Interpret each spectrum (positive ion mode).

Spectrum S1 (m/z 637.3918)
71.0855	10	C5H11+
81.0698	8	C6H9+
83.0855	22	C6H11+
85.1011	8	C6H13+
93.8819	4
95.0855	20	C7H11+
97.1012	4	C7H13+
101.0599	13	C5H9O2+
109.1012	12	C8H13+
111.0805	23	C7H11O+
123.1168	11	C9H15+
129.0546	27	C6H9O3+
129.0910	11	C7H13O2+
139.0757	6	C8H11O2+
147.0654	13	C6H11O4+
157.0862	25	C8H13O3+
169.0473	75	C6H10NaO4+
175.0968	46	C8H15O4+
185.0807	24	C9H13O4+
197.0786	95	C8H14NaO4+
213.1127	48	C11H17O4+
227.8408	4
235.0941	11	C11H16NaO4+
239.2370	15	C16H31O+
359.1739	6
381.1073	4
381.1520	80	C17H26NaO8+
382.1557	12
441.3215	27	C25H45O6+ (C8H13NaO4 lost)
463.3030	100	C25H44NaO6+ (C8H14O4 lost)
464.3064	22
469.3530	38	C27H49O6+ (C6H9NaO4 lost)
491.3346	99	C27H48NaO6+ (C6H10O4 lost)
492.3360	27
608.8444	4
637.3925	59	C33H58NaO10+ (precursor)
Annotation?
Ion formula probably C33H58NaO10+. Elutes at 21.2 min.

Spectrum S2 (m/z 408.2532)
278.1543	14	C19H20NO+ (C7H14O2 lost)
320.1651	16	C21H22NO2+ (C5H12O lost)
334.2168	5	C23H28NO+ (C3H6O2 lost)
352.1912	67	C22H26NO3+ (C4H8 lost)
376.2276	5	C25H30NO2+ (CH4O lost)
376.2623	4
408.2537	100	C26H34NO3+ (precursor)
Which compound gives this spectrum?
C26H34NO3+; most likely C26H33NO3 as [M+H]+. No structure assigned. Elutes at 21.2 min.

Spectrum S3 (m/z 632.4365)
69.0701	4	C5H9+
81.0695	4	C6H9+
83.0854	27	C6H11+
85.1005	4	C6H13+
95.0848	8	C7H11+
97.1006	6	C7H13+
101.0592	11	C5H9O2+
109.1002	12	C8H13+
111.0804	21	C7H11O+
121.1001	4
129.0547	27	C6H9O3+
129.0901	9	C7H13O2+
139.0746	7	C8H11O2+
147.0641	14
151.1126	4	C10H15O+
151.9897	4
157.0858	25	C8H13O3+
175.0966	64	C8H15O4+
185.0811	45	C9H13O4+
203.0899	8
213.1121	100	C11H17O4+
231.1215	14
243.2667	4
263.0350	6
312.1112	4
313.2729	29	C19H37O3+
342.2405	5
359.1679	11
359.2879	4
370.3207	5
416.2728	5
441.3199	13	C25H45O6+ (C8H17NO4 lost)
469.3507	25	C27H49O6+ (C6H13NO4 lost)
525.6805	5
Best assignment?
Ion formula probably C33H62NO10+. Elutes at 21.2 min.

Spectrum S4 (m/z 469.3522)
55.0537	14	C4H7+
57.0694	16	C4H9+
69.0696	20	C5H9+
71.0853	18	C5H11+
81.0696	22	C6H9+
83.0853	100	C6H11+
85.1009	22	C6H13+
93.0688	8
95.0853	40	C7H11+
97.0641	4	C6H9O+
97.1000	8
109.1010	26	C8H13+
111.0802	65	C7H11O+
116.8501	4
121.0641	5	C8H9O+
121.1003	7	C9H13+
123.1156	12
129.0906	22	C7H13O2+
132.0132	5
133.1002	5	C10H13+
137.1314	4	C10H17+
139.0746	5	C8H11O2+
147.1160	4	C11H15+
152.0172	5
157.0855	23	C8H13O3+
157.9013	5
169.9664	4
170.1964	5
175.0965	42	C8H15O4+
268.9075	5
323.1964	7
395.2482	4
395.2904	7
465.3045	4
Best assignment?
Ion formula probably C27H49O6+. Elutes at 21.2 min.

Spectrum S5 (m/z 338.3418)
57.0698	20	C4H9+
69.0698	55	C5H9+
71.0855	32	C5H11+
81.0698	37	C6H9+
83.0855	85	C6H11+
85.1011	31	C6H13+
86.0597	14	C4H8NO+
93.0699	19	C7H9+
95.0855	53	C7H11+
97.0649	25	C6H9O+
97.1012	100	C7H13+
100.0756	36	C5H10NO+
107.0856	25	C8H11+
109.1012	44	C8H13+
111.0804	34	C7H11O+
111.1169	53	C8H15+
114.0914	49	C6H12NO+
121.1012	50	C9H13+
123.1168	21	C9H15+
125.0961	30	C8H13O+
125.1328	13	C9H17+
128.1072	34	C7H14NO+
135.1171	59	C10H15+
137.1328	15	C10H17+
139.1121	26	C9H15O+ (C13H29N lost)
142.1228	26	C8H16NO+ (C14H28 lost)
149.1328	59	C11H17+ (C11H27NO lost)
153.1277	18	C10H17O+ (C12H27N lost)
156.1387	15	C9H18NO+ (C13H26 lost)
163.1483	29	C12H19+ (C10H25NO lost)
177.1640	15	C13H21+ (C9H23NO lost)
191.1801	12
247.2417	12
303.3051	44	C22H39+ (H2O + NH3 lost)
321.3156	35	C22H41O+ (NH3 lost)
338.3422	51	C22H44NO+ (precursor)
What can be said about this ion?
C22H44NO+; most likely C22H43NO as [M+H]+. No structure assigned. Elutes at 21.3 min.

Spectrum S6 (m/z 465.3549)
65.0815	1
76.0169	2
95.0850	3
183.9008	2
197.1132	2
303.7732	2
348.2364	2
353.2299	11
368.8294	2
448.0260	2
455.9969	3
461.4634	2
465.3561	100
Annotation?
Ion formula C26H50NaO5+; adduct and structure open. A better scan would help confirm this. Elutes at 21.4 min.

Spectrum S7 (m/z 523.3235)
69.0696	7	C5H9+
81.0697	7	C6H9+
83.0852	8	C6H11+
95.0853	12	C7H11+
97.1008	4	C7H13+
109.1009	9	C8H13+
111.1163	6	C8H15+
121.1008	7	C9H13+
123.1162	5	C9H15+
135.1165	5	C10H15+
147.1165	4	C11H15+
159.0650	21	C7H11O4+
181.0471	7	C7H10NaO4+
247.2439	4
265.2536	11
277.2166	6	C18H29O2+
295.2262	6	C18H31O3+
305.2446	7	C18H34NaO2+
365.2663	33	C20H38NaO4+ (C7H10O4 lost)
381.2999	62	C23H41O4+ (C4H7NaO4 lost)
403.2812	31	C23H40NaO4+ (C4H8O4 lost)
463.3030	100	C25H44NaO6+ (C2H4O2 lost)
464.3058	5
523.3286	29	C27H48NaO8+ (precursor)
Best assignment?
C27H48NaO8+; most likely C27H48O8 as [M+Na]+. No structure assigned. Elutes at 21.4 min.
Candidates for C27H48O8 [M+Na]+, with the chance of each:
  2,3-diacetyloxypropyl 12-acetyloxyoctadecanoate, CCCCCCC(CCCCCCCCCCC(=O)OCC(COC(C)=O)OC(C)=O)OC(C)=O 0.30
  1,3-diacetyloxypropan-2-yl 12-acetyloxyoctadecanoate, CCCCCCC(CCCCCCCCCCC(=O)OC(COC(C)=O)COC(C)=O)OC(C)=O 0.13
  CCCCCCCC(CCCCCCCCCC(=O)OCC(COC(C)=O)OC(C)=O)OC(C)=O 0.10
  2,3-diacetyloxypropyl 10-acetyloxyoctadecanoate, CCCCCCCCC(CCCCCCCCC(=O)OCC(COC(C)=O)OC(C)=O)OC(C)=O 0.05
  2,3-diacetyloxypropyl 3-acetyloxyoctadecanoate, CCCCCCCCCCCCCCCC(CC(=O)OCC(COC(C)=O)OC(C)=O)OC(C)=O 0.04
  something else 0.38

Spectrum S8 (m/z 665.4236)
83.0856	13	C6H11+
95.0854	8	C7H11+
97.1011	5	C7H13+
111.0799	14	C7H11O+
129.0910	6	C7H13O2+
143.0704	4	C7H11O3+
157.0867	14	C8H13O3+
169.0470	7	C6H10NaO4+
175.0966	28	C8H15O4+
183.0631	7	C7H12NaO4+
183.8046	4
189.1122	5	C9H17O4+
197.0786	100	C8H14NaO4+
198.0816	6
211.0944	15	C9H16NaO4+
213.1124	50	C11H17O4+
225.1091	6	C10H18NaO4+
227.1279	7	C12H19O4+
235.0949	7	C11H16NaO4+
241.1439	4	C13H21O4+
387.2032	7
409.1836	77	C19H30NaO8+
410.1879	8
463.3012	5	C25H44NaO6+
469.3513	16
477.3167	11
491.3341	78	C27H48NaO6+ (C8H14O4 lost)
492.3372	16
505.3490	9	C28H50NaO6+ (C7H12O4 lost)
519.3657	11	C29H52NaO6+ (C6H10O4 lost)
665.4263	40	C35H62NaO10+ (precursor)
Annotation?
Ion formula probably C35H62NaO10+. Elutes at 21.5 min.

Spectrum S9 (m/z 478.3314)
161.0959	11	C11H13O+
172.1119	23	C12H14N+
187.1353	25	C13H17N+•
203.1050	5
217.1570	5
235.0739	5
236.0787	7
292.1688	20	C20H22NO+ (C11H22O2 lost)
307.1925	12	C21H25NO+•
310.1415	5
334.1778	11
334.2142	34
339.1795	4
348.2327	11	C24H30NO+ (C7H14O2 lost)
349.2404	27	C24H31NO+•
366.2061	100	C23H28NO3+ (C8H16 lost)
374.2853	10	C27H36N+ (C4H8O3 lost)
376.2637	32	C26H34NO+ (C5H10O2 lost)
381.2304	15	C24H31NO3+•
391.2861	19	C27H37NO+•
406.2358	4
422.2685	54	C27H36NO3+ (C4H8 lost)
478.3316	56	C31H44NO3+ (precursor)
Identity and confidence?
Ion formula probably C31H44NO3+. A better scan would help confirm this. Elutes at 21.5 min.

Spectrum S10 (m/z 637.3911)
53.0631	6
57.0673	6
57.0699	11	C4H9+
87.9319	6
95.0855	12	C7H11+
101.0597	11	C5H9O2+
105.9937	8
111.0445	8	C6H7O2+
129.0548	23	C6H9O3+
136.1467	7
147.0654	15	C6H11O4+
168.9657	6
169.0469	79	C6H10NaO4+
170.9628	13
185.0801	25	C9H13O4+
197.0791	7	C8H14NaO4+
256.8664	6
273.0184	6
323.8672	7
339.2495	11	C18H36NaO4+
353.1202	86	C15H22NaO8+
381.1511	7	C17H26NaO8+
463.3030	8	C25H44NaO6+ (C8H14O4 lost)
469.3549	22
491.3333	100	C27H48NaO6+ (C6H10O4 lost)
543.8793	7
637.3922	62	C33H58NaO10+ (precursor)
Which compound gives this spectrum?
Ion formula probably C33H58NaO10+. Elutes at 21.6 min.

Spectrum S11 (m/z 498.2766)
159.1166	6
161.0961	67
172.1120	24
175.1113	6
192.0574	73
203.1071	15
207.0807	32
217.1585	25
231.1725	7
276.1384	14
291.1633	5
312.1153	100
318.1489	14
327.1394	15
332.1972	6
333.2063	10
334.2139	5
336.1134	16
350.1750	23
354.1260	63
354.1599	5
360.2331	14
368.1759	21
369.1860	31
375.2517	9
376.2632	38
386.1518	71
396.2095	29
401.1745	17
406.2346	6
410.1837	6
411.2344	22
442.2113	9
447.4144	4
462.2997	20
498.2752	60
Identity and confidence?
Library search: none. No confident formula. Losses from the precursor: HCl to 462.2997. Fragments with one fitting formula: 172.1120 C12H14N+, 159.1166 C12H15+. Elutes at 21.6 min.

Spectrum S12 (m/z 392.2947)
173.1201	6
280.1698	78	C19H22NO+ (C8H16 lost)
281.1731	8
335.2246	4
336.2325	86	C23H30NO+ (C4H8 lost)
337.2359	12
392.2952	100	C27H38NO+ (precursor)
Which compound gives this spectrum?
C27H38NO+; most likely C27H37NO as [M+H]+. No structure assigned. Elutes at 21.7 min.

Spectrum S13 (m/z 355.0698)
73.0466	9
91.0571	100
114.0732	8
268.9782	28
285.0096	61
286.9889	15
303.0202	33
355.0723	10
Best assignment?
Reads as siloxane background ion. Elutes at 21.7 min.

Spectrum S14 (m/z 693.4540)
71.0855	4	C5H11+
83.0853	6	C6H11+
95.0853	5	C7H11+
97.1009	14	C7H13+
109.1012	4	C8H13+
125.0960	28	C8H13O+
171.1014	10	C9H15O3+
189.1121	31	C9H17O4+
193.0832	6	C9H14NaO3+
211.0941	100	C9H16NaO4+
212.0977	10
227.1278	53	C12H19O4+
228.1313	5
249.1100	12	C12H18NaO4+
437.2143	25	C21H34NaO8+
438.2181	6
483.3680	20	C28H51O6+
484.3730	5
505.3496	61	C28H50NaO6+ (C9H16O4 lost)
506.3531	19
693.4558	18	C37H66NaO10+ (precursor)
Which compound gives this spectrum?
Ion formula probably C37H66NaO10+. Elutes at 21.8 min.

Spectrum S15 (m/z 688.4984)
71.0855	9	C5H11+
73.0221	5
81.0695	9	C6H9+
83.0853	11	C6H11+
91.0572	18
93.0697	11	C7H9+
95.0851	9	C7H11+
97.1008	22	C7H13+
109.1006	9	C8H13+
125.0958	53	C8H13O+
131.8584	5
135.0811	5	C9H11O+
139.1119	6	C9H15O+
143.1064	9	C8H15O2+
153.0903	10	C9H13O2+
169.0528	5
171.1012	18	C9H15O3+
189.1117	65	C9H17O4+
227.1275	100	C12H19O4+
239.2352	7
245.1381	9	C12H21O5+
295.3650	7
359.0295	6
361.0278	11
363.0257	11
397.2224	19
415.3740	6
461.1158	5
483.3670	19	C28H51O6+
554.8568	5
556.3541	6
What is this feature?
Ion formula probably C37H70NO10+. Elutes at 21.8 min.

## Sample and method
Source given for the study: environmental samples
Acquired on: Q Exactive
Preparation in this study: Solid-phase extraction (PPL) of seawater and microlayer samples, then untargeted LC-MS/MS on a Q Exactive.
Run details: material: dissolved organic matter; setting: seaspray mesocosm; extract: solid-phase extraction (PPL)
Dataset: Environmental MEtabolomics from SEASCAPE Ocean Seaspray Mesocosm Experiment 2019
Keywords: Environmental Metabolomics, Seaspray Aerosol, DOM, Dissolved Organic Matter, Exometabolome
